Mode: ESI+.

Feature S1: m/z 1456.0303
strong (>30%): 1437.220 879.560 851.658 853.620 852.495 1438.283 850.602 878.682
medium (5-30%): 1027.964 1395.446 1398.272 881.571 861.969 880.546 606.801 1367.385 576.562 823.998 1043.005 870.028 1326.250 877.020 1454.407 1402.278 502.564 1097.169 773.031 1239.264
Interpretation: Ion formula probably C81H149O17P2+. This ion alone may not settle the call. Much of the strong signal is not assigned to this ion. RT = 25.4 min

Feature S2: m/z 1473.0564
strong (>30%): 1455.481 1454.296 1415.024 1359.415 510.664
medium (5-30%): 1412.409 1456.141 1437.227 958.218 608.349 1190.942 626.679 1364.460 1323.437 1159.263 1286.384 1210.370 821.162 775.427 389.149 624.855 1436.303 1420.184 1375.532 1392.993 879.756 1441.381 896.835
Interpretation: Ion formula probably C81H152NO17P2+. Much of the strong signal is not assigned to this ion. RT = 25.5 min

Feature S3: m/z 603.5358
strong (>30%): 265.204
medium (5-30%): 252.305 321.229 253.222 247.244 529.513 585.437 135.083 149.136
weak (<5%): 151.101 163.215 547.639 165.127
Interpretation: Ion formula probably C39H71O4+. Much of the strong signal is not assigned to this ion. RT = 25.5 min

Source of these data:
Organism or sample type: Homo sapiens
MS platform: LTQ Orbitrap Velos
Sample: strain: HEK293T-ACE2; material: cells; time: 24 h; treatment: mock infection
Title: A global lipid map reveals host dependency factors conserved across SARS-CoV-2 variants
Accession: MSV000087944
